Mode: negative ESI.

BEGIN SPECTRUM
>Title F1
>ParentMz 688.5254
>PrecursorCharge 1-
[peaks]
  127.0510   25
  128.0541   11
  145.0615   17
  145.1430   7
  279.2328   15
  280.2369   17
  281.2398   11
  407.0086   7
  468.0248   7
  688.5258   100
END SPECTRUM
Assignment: Not annotated. It comes off at 540 s. Energy setting: 30.

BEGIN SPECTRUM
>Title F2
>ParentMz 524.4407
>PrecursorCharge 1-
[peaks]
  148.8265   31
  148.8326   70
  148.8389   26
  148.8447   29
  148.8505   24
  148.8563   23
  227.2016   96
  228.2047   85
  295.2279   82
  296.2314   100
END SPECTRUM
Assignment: Tentative composition C32H59O5-. The selected precursor is its M+1 isotope peak. It comes off at 552 s. Energy setting: 30.

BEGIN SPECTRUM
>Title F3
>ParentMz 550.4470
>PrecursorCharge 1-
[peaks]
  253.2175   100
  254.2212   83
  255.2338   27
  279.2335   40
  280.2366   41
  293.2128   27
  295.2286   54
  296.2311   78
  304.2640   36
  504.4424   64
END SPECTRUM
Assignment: Tentative composition C33H60NO5-. It comes off at 556 s. Energy setting: 30.
Peak formulas, by exact mass: 253.2175 C16H29O2-; 255.2338 C16H31O2-; 279.2335 C18H31O2-; 293.2128 C18H29O3-; 295.2286 C18H31O3-; 304.2640 C20H34NO-; 504.4424 C32H58NO3- (loss of CH2O2)

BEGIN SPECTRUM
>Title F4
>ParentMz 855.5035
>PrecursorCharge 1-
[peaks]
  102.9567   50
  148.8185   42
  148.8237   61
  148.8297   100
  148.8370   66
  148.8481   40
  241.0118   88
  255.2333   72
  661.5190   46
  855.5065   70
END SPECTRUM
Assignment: Tentative composition C45H76O13P-. Much of the strong signal is not assigned to this ion. It comes off at 556 s. Energy setting: 30.

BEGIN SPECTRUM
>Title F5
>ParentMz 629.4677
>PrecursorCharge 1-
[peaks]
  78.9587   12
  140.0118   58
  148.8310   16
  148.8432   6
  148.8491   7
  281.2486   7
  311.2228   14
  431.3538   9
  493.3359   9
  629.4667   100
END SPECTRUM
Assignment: Tentative formulas, best first: C34H66N2O6P- (44% of fragment height). It comes off at 563 s. Energy setting: 30.

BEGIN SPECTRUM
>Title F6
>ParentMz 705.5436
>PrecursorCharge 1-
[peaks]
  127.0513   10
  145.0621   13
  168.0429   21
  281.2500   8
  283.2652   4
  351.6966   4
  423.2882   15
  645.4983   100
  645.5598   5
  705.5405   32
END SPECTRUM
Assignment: C41H73N2O7-; most likely C41H74N2O7 as [M-H]-. No structure assigned. This scan alone may not settle the call. It comes off at 566 s. Energy setting: 30.
Peak formulas, by exact mass: 127.0513 C5H7N2O2-; 145.0621 C5H9N2O3-; 168.0429 C8H8O4-•; 281.2500 C18H33O2-; 283.2652 C18H35O2-; 423.2882 C23H39N2O5-; 645.4983 C39H67NO6-•; 705.5405 C41H73N2O7- (precursor)

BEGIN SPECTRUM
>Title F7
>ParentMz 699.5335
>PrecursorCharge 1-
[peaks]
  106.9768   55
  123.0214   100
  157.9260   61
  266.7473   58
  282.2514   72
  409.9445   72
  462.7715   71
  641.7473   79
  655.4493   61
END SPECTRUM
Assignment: Reads as inorganic or metal-containing ion. It comes off at 566 s. Energy setting: 30.

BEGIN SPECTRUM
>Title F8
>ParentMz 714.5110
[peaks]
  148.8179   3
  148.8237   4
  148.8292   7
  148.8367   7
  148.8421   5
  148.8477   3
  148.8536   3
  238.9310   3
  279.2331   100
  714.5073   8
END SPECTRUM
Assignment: Tentative formulas, best first: C39H73NO8P- (35% of fragment height); C46H68NO5- (27% of fragment height). It comes off at 567 s. Energy setting: 30.

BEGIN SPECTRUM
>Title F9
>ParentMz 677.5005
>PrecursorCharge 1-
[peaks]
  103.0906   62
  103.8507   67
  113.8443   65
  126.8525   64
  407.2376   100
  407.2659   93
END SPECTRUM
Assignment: Tentative composition C40H69O8-. Much of the strong signal is not assigned to this ion. It comes off at 568 s. Energy setting: 30.

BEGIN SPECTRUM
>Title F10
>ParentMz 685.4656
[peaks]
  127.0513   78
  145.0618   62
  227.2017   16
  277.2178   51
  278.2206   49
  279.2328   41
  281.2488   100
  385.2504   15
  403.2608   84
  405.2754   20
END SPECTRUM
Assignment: Probably PE 32:3, C37H68NO8P, as [M-H]-. The selected precursor is its M+1 isotope peak. The spectrum may be mixed. It comes off at 574 s. Energy setting: 30.

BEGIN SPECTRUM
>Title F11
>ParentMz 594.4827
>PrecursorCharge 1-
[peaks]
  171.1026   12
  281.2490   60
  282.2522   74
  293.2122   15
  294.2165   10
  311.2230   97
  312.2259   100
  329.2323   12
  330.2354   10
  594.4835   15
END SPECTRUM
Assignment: The ion is C36H65O6-. The selected precursor is its M+1 isotope peak. It comes off at 575 s. Energy setting: 30.

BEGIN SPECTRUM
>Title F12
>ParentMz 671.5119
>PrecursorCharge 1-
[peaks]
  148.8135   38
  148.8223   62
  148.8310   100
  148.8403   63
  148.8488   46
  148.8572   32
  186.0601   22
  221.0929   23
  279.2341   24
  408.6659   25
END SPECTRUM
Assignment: Reads as inorganic or metal-containing ion. It comes off at 576 s. Energy setting: 30.

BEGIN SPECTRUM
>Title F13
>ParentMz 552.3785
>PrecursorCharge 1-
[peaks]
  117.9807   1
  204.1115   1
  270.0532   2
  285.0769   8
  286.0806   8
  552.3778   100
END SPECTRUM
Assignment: C35H51O5-; most likely C35H52O5 as [M-H]-. No structure assigned. The selected precursor is its M+1 isotope peak. It comes off at 581 s. Energy setting: 30.

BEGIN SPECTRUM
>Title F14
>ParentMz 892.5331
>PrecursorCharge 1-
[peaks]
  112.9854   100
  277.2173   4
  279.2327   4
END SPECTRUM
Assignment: Tentative composition C46H80NNaO12P-. This ion alone may not settle the call. It comes off at 599 s. Energy setting: 30.
Peak formulas, by exact mass: 112.9854 C2H2NaO4-; 277.2173 C18H29O2-; 279.2327 C18H31O2-

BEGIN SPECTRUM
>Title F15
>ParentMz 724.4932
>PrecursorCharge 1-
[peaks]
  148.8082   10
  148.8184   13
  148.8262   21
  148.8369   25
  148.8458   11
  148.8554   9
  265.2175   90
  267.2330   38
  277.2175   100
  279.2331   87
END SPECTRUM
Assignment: C40H71NO8P-; most likely C40H72NO8P as [M-H]-. No structure assigned. This scan alone may not settle the call. It comes off at 604 s. Energy setting: 30.
Peak formulas, by exact mass: 265.2175 C17H29O2-; 267.2330 C17H31O2-; 277.2175 C18H29O2-; 279.2331 C18H31O2-

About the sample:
Organism: Helicoverpa armigera
MS platform: Thermo Fusion Tribrid Orbitrap
Time: mid response (12-24 h)
Material: whole larvae
Method: negative mode
Treatment: artificial diet (control)
Medium: artificial diet
Sample metadata: sample source: Mid
Data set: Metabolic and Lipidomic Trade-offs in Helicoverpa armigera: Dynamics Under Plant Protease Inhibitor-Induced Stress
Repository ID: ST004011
